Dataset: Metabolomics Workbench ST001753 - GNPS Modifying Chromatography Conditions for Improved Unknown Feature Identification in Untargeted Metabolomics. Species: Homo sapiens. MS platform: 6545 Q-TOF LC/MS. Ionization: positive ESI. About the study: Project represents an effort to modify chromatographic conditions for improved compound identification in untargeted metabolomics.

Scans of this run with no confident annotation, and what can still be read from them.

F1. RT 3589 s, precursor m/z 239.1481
1) 172.0620[65]
2) 133.0876[179]
3) 111.0785[160]
4) 89.0587[370] C4H9O2+ (loss of C6H14O4)
5) 69.0322[79]
6) 45.0344[999] C2H5O+ (loss of C8H18O5)
Interpretation: [M+H]+ of C10H22O6; best candidate, uncertain: pentaethylene glycol, OCCOCCOCCOCCOCCO. Class: Organooxygen compounds.
Chance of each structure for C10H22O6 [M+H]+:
pentaethylene glycol, OCCOCCOCCOCCOCCO (0.65)
not listed (0.35)

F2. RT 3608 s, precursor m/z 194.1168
1) 194.1173[496] C11H16NO2+ (precursor)
2) 135.0448[999] C8H7O2+ (loss of C3H9N)
3) 107.0491[21]
4) 58.0647[315] C3H8N+ (loss of C8H8O2)
Interpretation: [M]+ of C11H16NO2; best candidate, uncertain: (4-carboxyphenyl)methyl-trimethylazanium, C[N+](C)(C)Cc1ccc(C(=O)O)cc1.
Chance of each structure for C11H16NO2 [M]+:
(4-carboxyphenyl)methyl-trimethylazanium, C[N+](C)(C)Cc1ccc(C(=O)O)cc1 (0.58)
(3-carboxyphenyl)methyl-trimethylazanium, C[N+](C)(C)Cc1cccc(C(=O)O)c1 (0.06)
not listed (0.36)

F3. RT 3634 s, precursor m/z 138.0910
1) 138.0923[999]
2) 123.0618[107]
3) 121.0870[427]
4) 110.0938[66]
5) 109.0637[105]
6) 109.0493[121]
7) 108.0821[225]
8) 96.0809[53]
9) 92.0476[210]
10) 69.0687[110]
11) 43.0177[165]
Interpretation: Likely formula C8H11NO ([M+H]+, ion C8H12NO+).

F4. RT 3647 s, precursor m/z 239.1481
1) 222.0699[117]
2) 222.0549[93]
3) 133.1001[139]
4) 109.1064[46]
5) 105.0712[380]
6) 89.0597[999] C4H9O2+ (loss of C6H14O4)
7) 84.9603[248]
8) 45.0640[22]
9) 45.0343[956] C2H5O+ (loss of C8H18O5)
Interpretation: [M+H]+ of C10H22O6; best candidate, uncertain: pentaethylene glycol, OCCOCCOCCOCCOCCO. Class: Organooxygen compounds. A better scan would help confirm this.
Chance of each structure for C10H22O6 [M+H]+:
pentaethylene glycol, OCCOCCOCCOCCOCCO (0.61)
not listed (0.39)

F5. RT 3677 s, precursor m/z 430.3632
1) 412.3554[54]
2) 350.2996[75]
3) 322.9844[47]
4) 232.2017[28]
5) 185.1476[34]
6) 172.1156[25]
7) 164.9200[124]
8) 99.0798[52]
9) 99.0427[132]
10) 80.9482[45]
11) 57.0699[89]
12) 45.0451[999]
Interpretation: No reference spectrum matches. Tentative formulas, best first: C23H48N3O4+, score 0.84. If right, neutral C23H47N3O4, [M+H]+. If C23H48N3O4+: assigned ions: 350.2996 C17H40N3O4+, 99.0798 C6H11O+, 57.0699 C4H9+.

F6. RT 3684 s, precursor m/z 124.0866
1) 124.0860[764] C6H10N3+ (precursor)
2) 106.0653[75]
3) 96.0819[200]
4) 96.0270[212]
5) 83.0607[148] C4H7N2+ (loss of C2H3N)
6) 66.0339[330] C4H4N+ (loss of C2H6N2)
7) 42.0708[21]
8) 42.0548[59]
9) 42.0344[999] C2H4N+ (loss of C4H6N2)
Interpretation: [M+H]+ of C6H9N3; best candidate, uncertain: 3,3'-Iminobispropanenitrile, N#CCCNCCC#N.
Chance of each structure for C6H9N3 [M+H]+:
3,3'-Iminobispropanenitrile, N#CCCNCCC#N (0.50)
2,4,6-trimethyl-1,3,5-triazine, Cc1nc(C)nc(C)n1 (0.15)
not listed (0.35)

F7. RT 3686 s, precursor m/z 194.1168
1) 194.1173[223] C11H16NO2+ (precursor)
2) 135.1733[36]
3) 135.0928[29]
4) 135.0433[999] C8H7O2+ (loss of C3H9N)
5) 107.0680[27]
6) 107.0468[148]
7) 58.0870[29]
8) 58.0656[355] C3H8N+ (loss of C8H8O2)
9) 40.9696[151]
Interpretation: [M]+ of C11H16NO2; best candidate, uncertain: (4-carboxyphenyl)methyl-trimethylazanium, C[N+](C)(C)Cc1ccc(C(=O)O)cc1.
Chance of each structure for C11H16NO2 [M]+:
(4-carboxyphenyl)methyl-trimethylazanium, C[N+](C)(C)Cc1ccc(C(=O)O)cc1 (0.57)
(3-carboxyphenyl)methyl-trimethylazanium, C[N+](C)(C)Cc1cccc(C(=O)O)c1 (0.06)
not listed (0.37)

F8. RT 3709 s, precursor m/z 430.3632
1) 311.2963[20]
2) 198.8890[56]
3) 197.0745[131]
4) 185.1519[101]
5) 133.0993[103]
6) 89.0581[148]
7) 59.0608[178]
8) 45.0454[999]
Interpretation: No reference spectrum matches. Tentative formulas, best first: C23H48N3O4+, score 0.13. Small ions: 59.0608 C2H7N2+.
